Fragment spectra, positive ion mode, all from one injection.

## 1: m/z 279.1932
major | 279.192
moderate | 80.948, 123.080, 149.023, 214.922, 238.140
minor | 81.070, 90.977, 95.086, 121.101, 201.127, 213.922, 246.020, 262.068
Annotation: Tentative composition C15H28NaO3+. Another ion of the same compound would help confirm this. RT = 5.5 min

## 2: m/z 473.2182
major | 190.086 [C11H12NO2+], 296.139 [C17H18N3O2+]
moderate | 118.065 [C8H8N+], 130.065 [C9H8N+], 134.060 [C8H8NO+], 143.073, 144.081 [C10H10N+], 160.075 [C10H10NO+], 171.091 [C11H11N2+], 199.086 [C12H11N2O+], 268.144 [C16H18N3O+]
minor | 162.055, 283.123, 437.196
Annotation: Likely formula C27H28N4O4 ([M+H]+, ion C27H29N4O4+). RT = 5.3 min

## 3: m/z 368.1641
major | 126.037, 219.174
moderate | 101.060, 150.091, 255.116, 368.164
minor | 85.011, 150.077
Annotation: Formula candidates: C17H26N3O4S+ (84% of fragment height). If right, neutral C17H25N3O4S, [M+H]+. Assuming C17H26N3O4S+: main product ions: 255.116 C12H19N2O2S+, 219.174 C15H23O+, 150.091 C9H12NO+, 126.037 C6H8NS+, 101.060 C5H9O2+. RT = 5.2 min

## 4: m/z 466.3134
major | 319.241 [C24H31+], 337.252 [C24H33O+], 412.284 [C26H38NO3+ (3 H2O lost)]
moderate | 76.040 [C2H6NO2+], 158.081 [C7H12NO3+], 159.117 [C12H15+], 199.149 [C15H19+], 209.132 [C16H17+], 211.148 [C16H19+], 213.164 [C16H21+], 227.143 [C16H19O+], 395.293, 413.305, 430.295 [C26H40NO4+ (2 H2O lost)]
Annotation: [M+H]+ of C26H43NO6, probably glycocholic acid, CC(CCC(=O)NCC(=O)O)C1CCC2C3C(O)CC4CC(O)CCC4(C)C3CC(O)C12C. RT = 5.5 min.
Structure candidates for C26H43NO6 [M+H]+, most likely first: 0.71 glycocholic acid, CC(CCC(=O)NCC(=O)O)C1CCC2C3C(O)CC4CC(O)CCC4(C)C3CC(O)C12C; 0.06 CC(CCC(=O)NCC(=O)O)C1CCC2C3(O)CCC4CC(O)CCC4(C)C3CC(O)C12C; 0.23 something else

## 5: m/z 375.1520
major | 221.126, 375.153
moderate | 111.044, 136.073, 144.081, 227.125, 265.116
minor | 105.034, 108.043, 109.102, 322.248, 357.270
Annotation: By mass alone: 144.081 C10H10N+, 111.044 C6H7O2+. RT = 5.3 min

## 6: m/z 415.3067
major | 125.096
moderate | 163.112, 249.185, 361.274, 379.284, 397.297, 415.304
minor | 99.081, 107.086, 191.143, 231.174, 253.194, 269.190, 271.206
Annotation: Formula candidates: C24H39N4O2+ (90% of fragment height). If right, neutral C24H38N4O2, [M+H]+. Assuming C24H39N4O2+: assigned ions: 397.297 C24H37N4O+, 379.284 C24H35N4+, 271.206 C19H27O+, 249.185 C16H25O2+, 191.143 C13H19O+, 163.112 C11H15O+, 125.096 C8H13O+. RT = 5.5 min

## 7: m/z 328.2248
major | 110.060 [C6H8NO+], 219.174 [C15H23O+]
moderate | 162.077, 191.070
minor | 98.985, 111.044, 121.065, 203.143, 220.178
Annotation: Tentative composition C21H30NO2+. RT = 5.1 min.
Structure candidates for C21H29NO2 [M+H]+, most likely first: 0.08 Norelgestromin, C#CC1(O)CCC2C3CCC4=CC(=NO)CCC4C3CCC21CC; 0.05 2,6-ditert-butyl-4-[(4-hydroxyanilino)methyl]phenol, CC(C)(C)c1cc(CNc2ccc(O)cc2)cc(C(C)(C)C)c1O; 0.87 something else

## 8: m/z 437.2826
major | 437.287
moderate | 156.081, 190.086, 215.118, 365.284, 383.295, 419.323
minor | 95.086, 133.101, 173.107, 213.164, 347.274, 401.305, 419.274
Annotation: Mass differences fit HCl to 401.305. By mass alone: 173.107 C11H13N2+, 156.081 C11H10N+, 133.101 C10H13+, 95.086 C7H11+. Formula candidates: C24H41N2O3S+ (71% of fragment height). RT = 5.6 min

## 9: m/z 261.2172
major | 114.092 [C6H12NO+], 142.086 [C7H12NO2+]
moderate | 120.081 [C8H10N+], 216.159 [C11H22NO3+ (C2H7N lost)]
minor | 86.061, 174.149 [C9H20NO2+ (C4H9NO lost)]
Annotation: Tentative composition C13H29N2O3+. Class: Fatty Acyls. RT = 5.4 min

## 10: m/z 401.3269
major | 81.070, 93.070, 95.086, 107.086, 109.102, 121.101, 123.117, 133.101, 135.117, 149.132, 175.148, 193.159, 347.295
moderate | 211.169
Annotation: Mass differences fit 3 H2O to 347.295. Formula candidates: C23H45O5+ (100% of fragment height). If right, neutral C23H44O5, [M+H]+. Assuming C23H45O5+: fragments: 347.295 C23H39O2+, 211.169 C13H23O2+, 193.159 C13H21O+, 175.148 C13H19+, 149.132 C11H17+, 135.117 C10H15+, 133.101 C10H13+, 123.117 C9H15+, 121.101 C9H13+, 109.102 C8H13+, 107.086 C8H11+, 95.086 C7H11+, 93.070 C7H9+, 81.070 C6H9+. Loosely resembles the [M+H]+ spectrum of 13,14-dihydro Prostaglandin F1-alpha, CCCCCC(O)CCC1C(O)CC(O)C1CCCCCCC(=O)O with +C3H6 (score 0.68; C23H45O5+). RT = 5.4 min

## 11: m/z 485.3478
major | 125.096 [C8H13O+], 151.112 [C10H15O+], 209.153 [C13H21O2+]
moderate | 81.070 [C6H9+], 85.065 [C5H9O+], 95.086 [C7H11+], 107.086 [C8H11+], 111.081 [C7H11O+], 133.101 [C10H13+], 173.132 [C13H17+], 191.143 [C13H19O+], 235.169 [C15H23O2+], 413.305 [C27H41O3+ (H8O4 lost)], 431.315 [C27H43O4+ (3 H2O lost)]
Annotation: Tentative composition C27H49O7+. RT = 5.3 min

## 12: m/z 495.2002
major | 306.121 [C16H17N3NaO2+], 495.200 [C27H28N4NaO4+ precursor]
moderate | 144.081 [C10H10N+], 190.086 [C11H12NO2+], 212.068 [C11H11NNaO2+]
minor | 118.065 [C8H8N+], 134.059 [C8H8NO+], 160.076, 230.078 [C11H13NNaO3+]
Annotation: Tentative composition C27H28N4NaO4+. RT = 5.2 min

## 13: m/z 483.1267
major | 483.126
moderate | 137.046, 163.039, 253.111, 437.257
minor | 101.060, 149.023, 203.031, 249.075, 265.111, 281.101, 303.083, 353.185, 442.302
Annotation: By mass alone: 137.046 C5H5N4O+, 101.060 C5H9O2+. RT = 5.7 min

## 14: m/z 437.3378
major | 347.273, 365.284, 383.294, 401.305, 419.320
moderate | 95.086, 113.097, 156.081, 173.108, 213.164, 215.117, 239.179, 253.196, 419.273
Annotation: By mass alone: 173.108 C11H13N2+, 156.081 C11H10N+, 113.097 C7H13O+, 95.086 C7H11+. RT = 5.5 min

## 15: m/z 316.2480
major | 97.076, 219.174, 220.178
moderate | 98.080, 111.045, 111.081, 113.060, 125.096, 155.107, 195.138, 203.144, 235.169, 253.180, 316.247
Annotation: Tentative composition C17H34NO4+. RT = 5.0 min

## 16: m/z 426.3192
major | 87.045 [C4H7O2+], 355.263 [C24H35O2+ (H9NO3 lost)]
moderate | 205.143 [C10H21O4+], 213.164 [C16H21+], 337.252 [C24H33O+ (H11NO4 lost)], 373.273 [C24H37O3+ (2 H2O + NH3 lost)]
minor | 107.086, 145.101, 147.117, 159.117, 199.148, 227.179, 241.195, 319.241
Annotation: [M+NH4]+ of C24H40O5; probably cholic acid, CC(CCC(=O)O)C1CCC2C3C(O)CC4CC(O)CCC4(C)C3CC(O)C12C or a near isomer. This scan alone may not settle the call. RT = 5.3 min.
Structure candidates for C24H40O5 [M+NH4]+, most likely first: 0.16 cholic acid, CC(CCC(=O)O)C1CCC2C3C(O)CC4CC(O)CCC4(C)C3CC(O)C12C; 0.09 1,3,12-Trihydroxycholan-24-oic acid, CC(CCC(=O)O)C1CCC2C3CCC4CC(O)CC(O)C4(C)C3CC(O)C12C; 0.07 CC(CCC(=O)O)C1C(O)CC2C3C(O)CC4CCCCC4(C)C3CC(O)C21C; 0.06 avicholic acid, CC(CCC(=O)O)C1C(O)CC2C3C(O)CC4CC(O)CCC4(C)C3CCC21C; 0.05 CC(CCC(=O)O)C1CCC2C3C(O)CC4CC(O)CCC4(C)C3C(O)CC12C; 0.57 something else

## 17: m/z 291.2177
major | 81.071 [C6H9+], 99.081 [C6H11O+], 105.070 [C8H9+], 115.075 [C6H11O2+], 146.060, 157.122 [C9H17O2+], 245.076
moderate | 97.065 [C6H9O+], 114.092, 117.092 [C6H13O2+], 174.055, 203.142, 222.052, 240.911
Annotation: Tentative composition C15H31O5+. Another ion of the same compound would help confirm this. RT = 5.3 min

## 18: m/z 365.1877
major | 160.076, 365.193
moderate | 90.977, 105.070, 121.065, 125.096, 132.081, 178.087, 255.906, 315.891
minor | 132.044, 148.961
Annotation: By mass alone: 132.081 C9H10N+, 125.096 C8H13O+, 121.065 C8H9O+, 105.070 C8H9+. RT = 5.0 min

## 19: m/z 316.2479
major | 95.086 [C7H11+], 97.065 [C6H9O+], 109.102 [C8H13+], 113.060 [C6H9O2+], 118.033, 123.081 [C8H11O+], 155.107 [C9H15O2+], 195.138, 213.149 [C12H21O3+], 221.153 [C14H21O2+ (C3H13NO2 lost)], 253.180 [C15H25O3+ (C2H9NO lost)], 263.201 [C17H27O2+ (2 H2O + NH3 lost)], 275.162, 281.211 [C17H29O3+ (H2O + NH3 lost)]
Annotation: Tentative composition C17H34NO4+. RT = 5.5 min

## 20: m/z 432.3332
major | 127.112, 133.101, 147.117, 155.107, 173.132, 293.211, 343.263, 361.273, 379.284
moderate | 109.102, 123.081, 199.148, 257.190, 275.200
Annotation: By mass alone: 173.132 C13H17+, 155.107 C9H15O2+, 147.117 C11H15+, 133.101 C10H13+, 127.112 C8H15O+, 123.081 C8H11O+, 109.102 C8H13+. Formula candidates: C23H46NO6+ (81% of fragment height). RT = 5.0 min

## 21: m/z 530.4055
major | 125.096 [C8H13O+], 151.112 [C10H15O+], 209.154 [C13H21O2+], 235.169 [C15H23O2+], 413.304 [C27H41O3+], 431.316 [C27H43O4+ (C2H13NO3 lost)]
moderate | 85.065 [C5H9O+], 107.086 [C8H11+], 111.081 [C7H11O+], 121.101 [C9H13+], 133.101 [C10H13+], 149.133 [C11H17+], 191.143 [C13H19O+], 449.325 [C27H45O5+ (C2H11NO2 lost)]
Annotation: Likely formula C29H52O7 ([M+NH4]+, ion C29H56NO7+). RT = 5.2 min

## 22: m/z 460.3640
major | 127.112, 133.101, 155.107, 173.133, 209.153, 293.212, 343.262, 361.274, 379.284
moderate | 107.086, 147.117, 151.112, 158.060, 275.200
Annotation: Formula candidates: C25H50NO6+ (87% of fragment height). Assuming C25H50NO6+: fragments: 379.284 C23H39O4+, 361.274 C23H37O3+, 343.262 C23H35O2+, 209.153 C13H21O2+, 173.133 C13H17+, 158.060 C10H8NO+, 155.107 C9H15O2+, 151.112 C10H15O+, 147.117 C11H15+, 133.101 C10H13+, 127.112 C8H15O+, 107.086 C8H11+. RT = 5.0 min

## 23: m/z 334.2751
major | 121.065 [C8H9O+], 164.107 [C10H14NO+]
moderate | 334.274 [C21H36NO2+ precursor]
minor | 130.065, 289.125
Annotation: Tentative composition C21H36NO2+. This scan alone may not settle the call. RT = 5.4 min

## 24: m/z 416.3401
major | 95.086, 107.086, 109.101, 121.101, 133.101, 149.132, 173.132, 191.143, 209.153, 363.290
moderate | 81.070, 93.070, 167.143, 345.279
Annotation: By mass alone: 173.132 C13H17+, 167.143 C11H19O+, 149.132 C11H17+, 133.101 C10H13+, 121.101 C9H13+, 109.101 C8H13+, 107.086 C8H11+, 95.086 C7H11+, 93.070 C7H9+, 81.070 C6H9+. RT = 5.6 min

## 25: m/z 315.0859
major | 315.086 [C17H15O6+ precursor]
moderate | 97.076, 121.065 [C8H9O+], 138.091, 182.021 [C8H6O5+•], 219.174, 270.149, 282.052 [C16H10O5+•], 285.039 [C15H9O6+ (C2H6 lost)], 298.180, 300.063 [C16H12O6+•]
minor | 190.086, 268.911, 281.044 [C16H9O5+ (CH6O lost)]
Annotation: Likely formula C17H14O6 ([M+H]+, ion C17H15O6+). RT = 5.2 min

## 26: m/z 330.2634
major | 81.070 [C6H9+], 95.086 [C7H11+], 98.984, 107.086 [C8H11+], 109.101 [C8H13+], 127.112 [C8H15O+], 155.107 [C9H15O2+], 173.117 [C9H17O3+], 173.133 [C13H17+], 191.143, 209.153, 237.908, 277.216 [C18H29O2+ (2 H2O + NH3 lost)], 295.226 [C18H31O3+ (H2O + NH3 lost)]
Annotation: Likely formula C18H32O4 ([M+NH4]+, ion C18H36NO4+). RT = 5.4 min

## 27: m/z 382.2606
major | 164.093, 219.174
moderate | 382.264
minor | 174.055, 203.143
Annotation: By mass alone: 164.093 C7H10N5+. Formula candidates: C22H32N5O+ (86% of fragment height). RT = 5.2 min

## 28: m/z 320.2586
major | 121.065 [C8H9O+], 150.091 [C9H12NO+]
moderate | 279.193, 320.258 [C20H34NO2+ precursor]
minor | 127.075, 133.065, 203.180, 249.185, 285.206
Annotation: Likely formula C20H33NO2 ([M+H]+, ion C20H34NO2+). RT = 5.2 min.
Structure candidates for C20H33NO2 [M+H]+, most likely first: 0.16 CCCCCCCCCC(=O)CCNCCc1ccc(O)cc1 (in silico); 0.84 something else

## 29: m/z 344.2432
major | 123.081 [C8H11O+]
moderate | 95.086 [C7H11+], 97.065 [C6H9O+], 98.985, 111.044 [C6H7O2+], 125.096 [C8H13O+], 151.112 [C10H15O+], 174.992, 219.174 [C15H23O+], 220.178, 263.164 [C16H23O3+ (C2H11NO2 lost)], 263.199, 281.174 [C16H25O4+ (C2H9NO lost)], 281.211 [C17H29O3+ (CH5NO2 lost)]
Annotation: Tentative composition C18H34NO5+. RT = 5.2 min

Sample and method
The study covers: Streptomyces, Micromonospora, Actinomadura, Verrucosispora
Acquired on: Q Exactive
Study design: Marine actinomycete strains isolated from sediments were cultured under identical conditions and their ethyl acetate crude extracts profiled by untargeted LC-MS/MS. The study compares metabolite profiles across strains and genera to assess the influence of taxonomy.
Material: bacterial culture crude extract
Time: 7 days
Medium: medium A1
Extract: ethyl acetate
Strain: PTE-039
Method: Q Exactive, C18, positive mode
Project: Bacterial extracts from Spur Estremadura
